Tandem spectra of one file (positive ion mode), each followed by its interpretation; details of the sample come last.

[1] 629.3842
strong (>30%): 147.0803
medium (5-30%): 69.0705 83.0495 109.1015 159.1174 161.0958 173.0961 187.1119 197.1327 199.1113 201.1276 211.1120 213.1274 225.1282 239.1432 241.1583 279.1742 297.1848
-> Fragments with one fitting formula: 159.1174 C12H15+, 109.1015 C8H13+, 83.0495 C5H7O+. Retention 5.9 min.

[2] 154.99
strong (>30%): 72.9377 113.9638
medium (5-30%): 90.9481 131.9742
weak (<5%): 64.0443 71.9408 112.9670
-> Likely inorganic or metal-containing ion. Confidence 0.80. Retention 5.9 min.

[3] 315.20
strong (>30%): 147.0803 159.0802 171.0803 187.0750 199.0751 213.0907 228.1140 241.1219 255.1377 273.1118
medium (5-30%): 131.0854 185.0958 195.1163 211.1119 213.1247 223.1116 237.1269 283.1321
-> Reads as calcium adduct ion (CaC16H34NCl+). Confidence 0.67. Retention 5.9 min.

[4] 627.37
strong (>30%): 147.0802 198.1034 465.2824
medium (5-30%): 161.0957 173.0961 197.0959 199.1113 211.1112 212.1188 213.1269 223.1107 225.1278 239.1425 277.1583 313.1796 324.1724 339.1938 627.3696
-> Unassigned. Retention 5.9 min.

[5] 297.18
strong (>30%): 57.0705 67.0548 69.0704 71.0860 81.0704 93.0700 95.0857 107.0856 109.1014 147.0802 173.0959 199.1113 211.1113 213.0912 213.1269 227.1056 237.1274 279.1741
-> Fragments with one fitting formula: 109.1014 C8H13+, 107.0856 C8H11+, 95.0857 C7H11+, 93.0700 C7H9+, 81.0704 C6H9+, 71.0860 C5H11+, 69.0704 C5H9+, 67.0548 C5H7+, 57.0705 C4H9+. Retention 5.9 min.

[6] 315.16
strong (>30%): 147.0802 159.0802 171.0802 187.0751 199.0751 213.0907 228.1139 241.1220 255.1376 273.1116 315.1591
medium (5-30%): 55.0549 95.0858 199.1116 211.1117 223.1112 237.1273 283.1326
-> Reads as calcium adduct ion (CaC16H28O2Na+). Confidence 0.64. Retention 5.9 min.

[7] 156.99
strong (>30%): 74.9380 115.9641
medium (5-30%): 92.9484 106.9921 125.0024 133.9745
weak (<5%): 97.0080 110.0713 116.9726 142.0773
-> Likely inorganic or metal-containing ion. Confidence 0.80. Retention 5.9 min.

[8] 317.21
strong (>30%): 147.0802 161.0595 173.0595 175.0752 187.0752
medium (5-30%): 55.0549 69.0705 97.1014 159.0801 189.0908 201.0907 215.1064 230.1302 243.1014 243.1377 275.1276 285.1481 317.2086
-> Fragments with one fitting formula: 97.1014 C7H13+. Retention 5.9 min.

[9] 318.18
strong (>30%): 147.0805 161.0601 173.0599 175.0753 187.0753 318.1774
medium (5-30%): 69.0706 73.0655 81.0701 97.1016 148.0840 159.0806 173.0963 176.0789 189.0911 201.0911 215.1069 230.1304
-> Reads as calcium adduct ion (CaC11H31N2O4Na+). Confidence 0.51. Retention 5.9 min.

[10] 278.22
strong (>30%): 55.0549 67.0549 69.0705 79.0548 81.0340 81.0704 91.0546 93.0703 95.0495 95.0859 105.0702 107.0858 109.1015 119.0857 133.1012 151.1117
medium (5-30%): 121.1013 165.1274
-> Tentative composition C18H29O2+. What was isolated is the M+1 isotope of that ion. Confidence 0.72. Retention 5.9 min.

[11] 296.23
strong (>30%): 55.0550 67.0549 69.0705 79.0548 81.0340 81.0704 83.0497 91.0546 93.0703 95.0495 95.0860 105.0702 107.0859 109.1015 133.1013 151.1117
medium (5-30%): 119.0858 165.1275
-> A weak lead: FA 18:3;O, C18H30O3, [M+H]+. What was isolated is the M+1 isotope of that ion. Confidence 0.52. Retention 5.9 min.

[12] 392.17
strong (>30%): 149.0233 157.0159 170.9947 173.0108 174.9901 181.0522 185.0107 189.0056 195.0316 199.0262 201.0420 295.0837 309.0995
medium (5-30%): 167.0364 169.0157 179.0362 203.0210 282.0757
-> Likely metal adduct ion. A better scan would help confirm this. Confidence 0.75. Retention 5.9 min.

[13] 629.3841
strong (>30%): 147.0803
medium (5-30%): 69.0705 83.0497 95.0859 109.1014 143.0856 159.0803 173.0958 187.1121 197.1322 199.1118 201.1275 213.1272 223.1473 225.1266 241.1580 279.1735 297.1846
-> Fragments with one fitting formula: 143.0856 C11H11+, 109.1014 C8H13+, 95.0859 C7H11+, 83.0497 C5H7O+, 69.0705 C5H9+. Retention 6.0 min.

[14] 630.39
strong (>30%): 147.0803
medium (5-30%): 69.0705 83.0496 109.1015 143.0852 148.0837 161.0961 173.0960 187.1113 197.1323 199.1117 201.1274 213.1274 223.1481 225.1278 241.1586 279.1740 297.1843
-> Fragments with one fitting formula: 143.0852 C11H11+, 109.1015 C8H13+, 83.0496 C5H7O+, 69.0705 C5H9+. Retention 6.0 min.

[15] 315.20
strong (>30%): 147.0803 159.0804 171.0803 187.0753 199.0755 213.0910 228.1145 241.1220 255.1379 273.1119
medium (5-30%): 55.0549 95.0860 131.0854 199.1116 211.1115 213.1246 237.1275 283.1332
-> Reads as calcium adduct ion (CaC16H34NCl+). Confidence 0.67. Retention 6.0 min.

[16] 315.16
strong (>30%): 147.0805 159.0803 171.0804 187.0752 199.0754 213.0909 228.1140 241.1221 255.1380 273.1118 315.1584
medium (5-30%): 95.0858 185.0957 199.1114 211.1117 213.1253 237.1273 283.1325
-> Reads as calcium adduct ion (CaC16H28O2Na+). Confidence 0.64. Retention 6.0 min.

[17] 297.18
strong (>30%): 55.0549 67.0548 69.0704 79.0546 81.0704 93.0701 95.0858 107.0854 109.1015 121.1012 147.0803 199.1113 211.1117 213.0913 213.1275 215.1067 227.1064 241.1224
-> Fragments with one fitting formula: 121.1012 C9H13+, 109.1015 C8H13+, 107.0854 C8H11+, 95.0858 C7H11+, 93.0701 C7H9+, 81.0704 C6H9+, 79.0546 C6H7+, 69.0704 C5H9+, 67.0548 C5H7+, 55.0549 C4H7+. Retention 6.0 min.

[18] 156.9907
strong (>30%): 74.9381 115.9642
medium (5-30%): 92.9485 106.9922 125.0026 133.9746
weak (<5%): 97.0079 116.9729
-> Likely inorganic or metal-containing ion. Confidence 0.80. Retention 6.0 min.

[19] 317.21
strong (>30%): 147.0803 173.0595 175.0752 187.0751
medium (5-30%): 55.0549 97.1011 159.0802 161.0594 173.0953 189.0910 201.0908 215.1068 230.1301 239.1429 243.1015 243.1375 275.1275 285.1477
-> Fragments with one fitting formula: 97.1011 C7H13+. Retention 6.0 min.

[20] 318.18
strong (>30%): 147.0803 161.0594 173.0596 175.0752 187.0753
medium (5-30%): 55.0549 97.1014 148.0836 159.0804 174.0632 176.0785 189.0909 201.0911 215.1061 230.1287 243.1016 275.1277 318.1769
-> Reads as calcium adduct ion (CaC11H31N2O4Na+). Confidence 0.51. Retention 6.0 min.

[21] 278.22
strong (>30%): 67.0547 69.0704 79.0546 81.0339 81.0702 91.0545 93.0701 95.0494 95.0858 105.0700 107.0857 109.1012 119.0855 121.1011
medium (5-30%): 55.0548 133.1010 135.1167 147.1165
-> Tentative composition C18H29O2+. What was isolated is the M+1 isotope of that ion. Confidence 0.81. Retention 6.0 min.

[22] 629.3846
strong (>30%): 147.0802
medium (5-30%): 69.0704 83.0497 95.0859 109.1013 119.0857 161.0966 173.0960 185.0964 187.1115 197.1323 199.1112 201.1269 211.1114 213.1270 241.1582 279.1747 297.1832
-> Fragments with one fitting formula: 119.0857 C9H11+, 109.1013 C8H13+, 95.0859 C7H11+, 83.0497 C5H7O+, 69.0704 C5H9+. Retention 6.0 min.

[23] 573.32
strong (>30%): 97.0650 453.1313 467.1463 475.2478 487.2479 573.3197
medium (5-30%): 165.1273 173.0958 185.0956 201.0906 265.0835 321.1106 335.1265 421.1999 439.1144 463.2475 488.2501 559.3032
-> Fragments with one fitting formula: 165.1273 C11H17O+, 97.0650 C6H9O+. Retention 6.0 min.

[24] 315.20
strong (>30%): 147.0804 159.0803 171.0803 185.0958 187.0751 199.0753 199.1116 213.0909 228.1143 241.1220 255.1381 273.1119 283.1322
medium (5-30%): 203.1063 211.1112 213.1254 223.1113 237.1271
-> Reads as calcium adduct ion (CaC16H34NCl+). Confidence 0.67. Retention 6.0 min.

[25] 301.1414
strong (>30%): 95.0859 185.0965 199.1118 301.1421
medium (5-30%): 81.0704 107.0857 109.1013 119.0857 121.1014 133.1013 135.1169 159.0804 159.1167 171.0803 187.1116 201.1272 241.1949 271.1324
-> Fragments with one fitting formula: 159.1167 C12H15+, 135.1169 C10H15+, 133.1013 C10H13+, 121.1014 C9H13+, 119.0857 C9H11+, 109.1013 C8H13+, 107.0857 C8H11+, 95.0859 C7H11+, 81.0704 C6H9+. Retention 6.0 min.

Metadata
Species: Euphorbiaceae
MS platform: Q-Exactive Plus
Preparation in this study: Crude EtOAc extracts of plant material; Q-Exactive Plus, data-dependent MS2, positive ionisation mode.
Material: plant crude extract
Method: Q-Exactive Plus, ddMS2, positive mode
Extract: ethyl acetate
Setting: New Caledonia
Data set: New Caledonian Euphorbiaceae part1
